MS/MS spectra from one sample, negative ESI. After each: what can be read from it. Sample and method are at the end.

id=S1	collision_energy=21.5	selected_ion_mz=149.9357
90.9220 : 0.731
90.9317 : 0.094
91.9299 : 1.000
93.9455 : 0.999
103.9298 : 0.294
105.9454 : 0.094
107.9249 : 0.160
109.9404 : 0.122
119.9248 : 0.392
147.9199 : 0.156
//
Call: Reads as inorganic or metal-containing ion. Eluted at 121 s.

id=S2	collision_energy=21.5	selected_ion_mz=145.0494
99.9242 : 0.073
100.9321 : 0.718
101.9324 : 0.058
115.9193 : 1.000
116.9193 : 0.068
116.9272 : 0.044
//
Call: Reads as inorganic or metal-containing ion. The spectrum may be mixed. Eluted at 126 s.

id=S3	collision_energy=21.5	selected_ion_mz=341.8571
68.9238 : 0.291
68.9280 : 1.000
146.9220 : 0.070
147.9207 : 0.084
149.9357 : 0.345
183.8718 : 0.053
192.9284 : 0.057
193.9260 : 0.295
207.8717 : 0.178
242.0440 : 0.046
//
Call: Reads as inorganic or metal-containing ion. Eluted at 120 s.

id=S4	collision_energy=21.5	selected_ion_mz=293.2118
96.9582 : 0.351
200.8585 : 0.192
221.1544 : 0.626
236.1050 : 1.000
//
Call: The ion is C18H29O3-. A better scan would help confirm this. The spectrum may be mixed. Eluted at 122 s.

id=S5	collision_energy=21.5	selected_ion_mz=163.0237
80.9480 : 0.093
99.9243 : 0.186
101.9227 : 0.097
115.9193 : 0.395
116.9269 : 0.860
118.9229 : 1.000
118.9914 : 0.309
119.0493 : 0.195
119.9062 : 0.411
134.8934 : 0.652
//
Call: Reads as inorganic or metal-containing ion. Eluted at 125 s.

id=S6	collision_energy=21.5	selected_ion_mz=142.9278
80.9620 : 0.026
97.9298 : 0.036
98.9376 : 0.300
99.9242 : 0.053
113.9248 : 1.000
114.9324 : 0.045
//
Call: Reads as inorganic or metal-containing ion. Eluted at 121 s.

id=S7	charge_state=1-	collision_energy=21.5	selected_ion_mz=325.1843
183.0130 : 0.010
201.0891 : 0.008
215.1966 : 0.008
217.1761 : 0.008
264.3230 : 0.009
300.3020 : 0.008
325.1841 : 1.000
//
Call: The ion is C18H29O3S-. A better scan would help confirm this. Eluted at 124 s.

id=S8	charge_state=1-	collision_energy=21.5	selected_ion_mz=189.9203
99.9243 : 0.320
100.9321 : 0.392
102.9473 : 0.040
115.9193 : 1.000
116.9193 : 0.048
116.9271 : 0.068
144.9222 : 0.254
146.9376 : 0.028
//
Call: Reads as inorganic or metal-containing ion. Eluted at 126 s.

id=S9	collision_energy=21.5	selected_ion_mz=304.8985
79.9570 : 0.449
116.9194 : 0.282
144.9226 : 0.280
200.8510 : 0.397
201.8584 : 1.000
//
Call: Reads as inorganic or metal-containing ion. The spectrum may be mixed. Eluted at 121 s.

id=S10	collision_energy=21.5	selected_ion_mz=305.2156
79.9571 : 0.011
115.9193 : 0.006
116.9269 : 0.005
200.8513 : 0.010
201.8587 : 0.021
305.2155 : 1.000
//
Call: The ion is C16H33O3S-. Eluted at 121 s.

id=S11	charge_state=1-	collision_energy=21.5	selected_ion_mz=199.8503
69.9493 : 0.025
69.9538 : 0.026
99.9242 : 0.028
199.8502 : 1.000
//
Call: Reads as inorganic or metal-containing ion. A better scan would help confirm this. Eluted at 123 s.

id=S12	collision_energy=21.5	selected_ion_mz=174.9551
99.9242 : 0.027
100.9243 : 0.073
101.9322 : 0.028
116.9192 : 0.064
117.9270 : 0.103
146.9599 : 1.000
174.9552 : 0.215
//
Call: Reads as inorganic or metal-containing ion. Eluted at 126 s.

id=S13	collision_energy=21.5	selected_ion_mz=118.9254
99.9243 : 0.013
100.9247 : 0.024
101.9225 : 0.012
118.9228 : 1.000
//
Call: Reads as inorganic or metal-containing ion. Eluted at 125 s.

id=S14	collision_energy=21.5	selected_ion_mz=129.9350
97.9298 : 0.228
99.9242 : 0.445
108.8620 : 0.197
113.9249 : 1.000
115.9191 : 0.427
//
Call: Reads as inorganic or metal-containing ion. Eluted at 120 s.

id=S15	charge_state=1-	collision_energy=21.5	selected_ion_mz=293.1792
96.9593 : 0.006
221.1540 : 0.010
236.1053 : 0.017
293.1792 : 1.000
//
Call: Likely Myristyl sulfate, CCCCCCCCCCCCCCOS(=O)(=O)O or a close isomer (C14H30O4S, [M-H]-). Eluted at 123 s.

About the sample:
Organism: Solanum lycopersicum
Acquired on: Thermo Q Exactive Plus Orbitrap
Extract: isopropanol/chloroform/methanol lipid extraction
Treatment: control (no waterlogging)
Strain: Moneymaker
Material: roots
Method: C30 reversed phase, negative mode
This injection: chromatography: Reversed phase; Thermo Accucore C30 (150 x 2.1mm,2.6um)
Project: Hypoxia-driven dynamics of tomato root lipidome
